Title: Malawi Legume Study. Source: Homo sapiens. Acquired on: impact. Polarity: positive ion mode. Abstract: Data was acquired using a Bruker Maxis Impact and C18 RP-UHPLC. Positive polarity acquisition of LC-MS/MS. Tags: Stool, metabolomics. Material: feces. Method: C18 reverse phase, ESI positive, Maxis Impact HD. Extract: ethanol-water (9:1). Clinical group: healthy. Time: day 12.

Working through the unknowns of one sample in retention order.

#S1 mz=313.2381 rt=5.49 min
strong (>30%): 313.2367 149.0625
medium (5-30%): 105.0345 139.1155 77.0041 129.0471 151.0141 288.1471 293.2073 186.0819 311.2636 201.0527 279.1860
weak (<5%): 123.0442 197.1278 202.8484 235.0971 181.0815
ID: Ion formula probably C18H33O4+. A better scan would help confirm this.

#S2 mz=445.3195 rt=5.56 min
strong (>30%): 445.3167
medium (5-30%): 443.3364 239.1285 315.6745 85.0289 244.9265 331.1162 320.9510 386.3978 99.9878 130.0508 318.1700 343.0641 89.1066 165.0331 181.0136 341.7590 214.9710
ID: Low-mass fragments fit 89.1066 C4H13N2+, 85.0289 C4H5O2+.

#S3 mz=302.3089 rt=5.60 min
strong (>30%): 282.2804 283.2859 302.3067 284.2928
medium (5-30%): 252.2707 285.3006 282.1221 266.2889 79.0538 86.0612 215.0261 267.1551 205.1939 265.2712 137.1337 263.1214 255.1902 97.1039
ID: Low-mass fragments fit 86.0612 C4H8NO+.

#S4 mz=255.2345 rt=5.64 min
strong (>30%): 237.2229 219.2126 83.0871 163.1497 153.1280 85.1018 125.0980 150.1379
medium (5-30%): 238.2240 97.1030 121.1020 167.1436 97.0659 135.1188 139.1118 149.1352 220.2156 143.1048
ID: Precursor loses H2O to 237.2229, 2 H2O to 219.2126. Low-mass fragments fit 97.0659 C6H9O+, 85.1018 C6H13+.

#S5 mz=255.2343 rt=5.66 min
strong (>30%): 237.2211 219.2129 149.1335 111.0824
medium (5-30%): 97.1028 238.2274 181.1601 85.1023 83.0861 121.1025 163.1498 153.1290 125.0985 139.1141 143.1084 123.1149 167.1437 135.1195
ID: The ion is C16H31O2+. A better scan would help confirm this.

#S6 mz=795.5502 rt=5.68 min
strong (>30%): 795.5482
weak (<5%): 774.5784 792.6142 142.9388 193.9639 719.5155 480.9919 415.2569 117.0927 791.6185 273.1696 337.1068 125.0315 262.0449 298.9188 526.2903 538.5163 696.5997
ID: Ion formula probably C39H80NaO14+. This ion alone may not settle the call.

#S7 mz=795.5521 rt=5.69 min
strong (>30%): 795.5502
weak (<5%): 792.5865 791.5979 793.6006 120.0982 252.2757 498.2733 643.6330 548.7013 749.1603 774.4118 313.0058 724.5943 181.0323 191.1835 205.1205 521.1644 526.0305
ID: Ion formula probably C43H81NaO9P+. This ion alone may not settle the call.

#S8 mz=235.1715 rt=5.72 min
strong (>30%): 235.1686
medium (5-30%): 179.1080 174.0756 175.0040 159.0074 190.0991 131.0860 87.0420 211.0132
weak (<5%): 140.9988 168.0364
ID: Ion formula probably C15H23O2+. A better scan would help confirm this.

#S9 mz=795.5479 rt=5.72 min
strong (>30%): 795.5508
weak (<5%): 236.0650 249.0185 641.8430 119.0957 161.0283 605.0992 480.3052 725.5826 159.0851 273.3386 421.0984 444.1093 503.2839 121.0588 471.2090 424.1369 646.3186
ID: Ion formula probably C39H80NaO14+. This ion alone may not settle the call.

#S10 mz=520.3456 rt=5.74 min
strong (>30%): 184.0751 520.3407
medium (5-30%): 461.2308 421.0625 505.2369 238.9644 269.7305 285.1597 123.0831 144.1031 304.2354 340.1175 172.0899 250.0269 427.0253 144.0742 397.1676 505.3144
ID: Low-mass fragments fit 144.1031 C7H14NO2+.

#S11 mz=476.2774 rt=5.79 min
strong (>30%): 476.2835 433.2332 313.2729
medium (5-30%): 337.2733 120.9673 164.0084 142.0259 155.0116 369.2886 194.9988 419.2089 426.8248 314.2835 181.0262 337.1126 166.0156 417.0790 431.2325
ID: Not annotated.

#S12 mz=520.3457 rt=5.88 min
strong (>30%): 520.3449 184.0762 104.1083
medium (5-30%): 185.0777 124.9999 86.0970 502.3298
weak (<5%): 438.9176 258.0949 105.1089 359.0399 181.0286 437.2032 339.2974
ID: Low-mass fragments fit 104.1083 C5H14NO+, 86.0970 C5H12N+.

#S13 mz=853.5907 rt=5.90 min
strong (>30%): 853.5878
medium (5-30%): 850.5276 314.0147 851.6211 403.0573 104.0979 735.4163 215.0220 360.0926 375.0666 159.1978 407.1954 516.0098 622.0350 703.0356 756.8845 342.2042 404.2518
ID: Ion formula probably C42H86NaO15+. This ion alone may not settle the call.

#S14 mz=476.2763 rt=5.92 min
strong (>30%): 476.2782 [C21H44NNaO7P+ precursor] 433.2346 [C19H39NaO7P+ (C2H5N lost)]
medium (5-30%): 415.2320 434.2410 195.0012 288.9641 308.1457 120.9681 [C2H2O4P+] 327.1479 414.0699 473.1703 367.6680 313.2773 176.9830 228.9822 289.1677 306.2827 314.0216
ID: A weak lead: LPE 16:0, C21H44NO7P, [M+Na]+.

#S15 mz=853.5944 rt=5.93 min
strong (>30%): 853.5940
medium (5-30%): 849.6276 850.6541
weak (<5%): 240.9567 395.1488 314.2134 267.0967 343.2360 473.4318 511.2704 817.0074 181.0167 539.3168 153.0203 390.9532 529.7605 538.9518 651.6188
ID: Ion formula probably C42H86NaO15+. This ion alone may not settle the call.

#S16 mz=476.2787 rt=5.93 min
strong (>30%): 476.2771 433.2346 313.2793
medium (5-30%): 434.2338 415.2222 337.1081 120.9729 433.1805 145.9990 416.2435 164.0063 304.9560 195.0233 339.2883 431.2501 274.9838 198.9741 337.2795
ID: A weak lead: LPE 16:0, C21H44NO7P, [M+Na]+.

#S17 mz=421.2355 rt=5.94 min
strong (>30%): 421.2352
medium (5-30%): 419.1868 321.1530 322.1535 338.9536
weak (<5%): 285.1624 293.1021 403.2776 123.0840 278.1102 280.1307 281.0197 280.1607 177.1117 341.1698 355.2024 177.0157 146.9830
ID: The ion is C18H39NaO7P+. A better scan would help confirm this.

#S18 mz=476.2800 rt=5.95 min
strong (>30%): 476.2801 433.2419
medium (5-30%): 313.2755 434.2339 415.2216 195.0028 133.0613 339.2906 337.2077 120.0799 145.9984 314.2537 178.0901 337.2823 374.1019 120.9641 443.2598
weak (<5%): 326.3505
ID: Ion formula probably C23H43NO7P+. A better scan would help confirm this.

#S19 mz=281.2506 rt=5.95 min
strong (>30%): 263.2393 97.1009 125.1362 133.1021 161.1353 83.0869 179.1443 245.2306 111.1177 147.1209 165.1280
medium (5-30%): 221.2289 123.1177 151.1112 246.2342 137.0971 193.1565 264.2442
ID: Precursor loses H2O to 263.2393, 2 H2O to 245.2306, C2H4O2 to 221.2289. Low-mass fragments fit 137.0971 C9H13O+, 123.1177 C9H15+, 111.1177 C8H15+.

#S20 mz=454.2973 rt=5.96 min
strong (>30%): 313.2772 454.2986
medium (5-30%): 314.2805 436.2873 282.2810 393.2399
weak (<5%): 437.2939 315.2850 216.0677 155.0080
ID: The ion is C21H45NO7P+. A better scan would help confirm this. Some main peaks are unassigned, so the spectrum may be mixed.

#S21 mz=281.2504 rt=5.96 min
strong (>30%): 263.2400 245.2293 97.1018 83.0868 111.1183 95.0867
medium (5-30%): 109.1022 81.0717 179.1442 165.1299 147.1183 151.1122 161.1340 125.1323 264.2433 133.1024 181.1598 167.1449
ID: Precursor loses H2O to 263.2400, 2 H2O to 245.2293. Low-mass fragments fit 109.1022 C8H13+, 97.1018 C7H13+, 95.0867 C7H11+, 83.0868 C6H11+.

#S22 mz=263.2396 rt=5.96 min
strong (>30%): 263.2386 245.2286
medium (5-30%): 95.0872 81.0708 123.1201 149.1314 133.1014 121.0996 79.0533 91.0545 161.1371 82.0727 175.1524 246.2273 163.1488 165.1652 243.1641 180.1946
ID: Precursor loses H2O to 245.2286. Low-mass fragments fit 165.1652 C12H21+, 163.1488 C12H19+, 81.0708 C6H9+.

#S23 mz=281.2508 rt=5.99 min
strong (>30%): 263.2410 97.1012 [C7H13+ (C11H20O2 lost)] 83.0862 [C6H11+ (C12H22O2 lost)] 111.1170 [C8H15+ (C10H18O2 lost)] 245.2301 179.1436 [C12H19O+ (C6H14O lost)] 161.1346 81.0688 [C6H9+]
medium (5-30%): 264.2426 95.0855 [C7H11+ (C11H22O2 lost)] 193.1581 [C13H21O+ (C5H12O lost)] 151.1146 107.0854 [C8H11+ (C10H22O2 lost)] 246.2355 109.1009 [C8H13+ (C10H20O2 lost)] 125.1344 175.1495 98.1053
ID: The ion is C18H33O2+. Class: Fatty Acyls.

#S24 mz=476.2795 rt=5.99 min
strong (>30%): 476.2759 [C21H44NNaO7P+ precursor] 433.2352 [C19H39NaO7P+ (C2H5N lost)]
medium (5-30%): 313.2748 [C19H37O3+ (C2H7NNaO4P lost)] 434.2465 415.2178 339.2969 120.9679 [C2H2O4P+] 176.9931 [C3H7NaO5P+] 314.2828 337.2799 416.2228
weak (<5%): 433.1869 339.1843 361.1656 244.8822 353.2641 [C19H38NaO4+ (C2H6NO3P lost)] 337.2078 348.1190 [C12H24NNaO7P+ (C9H20 lost)]
ID: A weak lead: LPE 16:0, C21H44NO7P, [M+Na]+. This ion alone may not settle the call.

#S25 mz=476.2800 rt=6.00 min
strong (>30%): 476.2787 [C23H43NO7P+ precursor] 433.2375 [C21H38O7P+ (C2H5N lost)] 434.2394
medium (5-30%): 313.2762 415.2289 339.2908 [C21H39O3+ (C2H4NO4P lost)] 434.1968 433.1588 353.2719
weak (<5%): 435.2487 [C21H40O7P+ (C2H3N lost)] 194.9980 339.2611 354.2862 415.1626 314.2946 337.1247 145.9957 440.2552 [C23H39NO5P+ (2 H2O lost)]
ID: Ion formula probably C23H43NO7P+. A better scan would help confirm this.
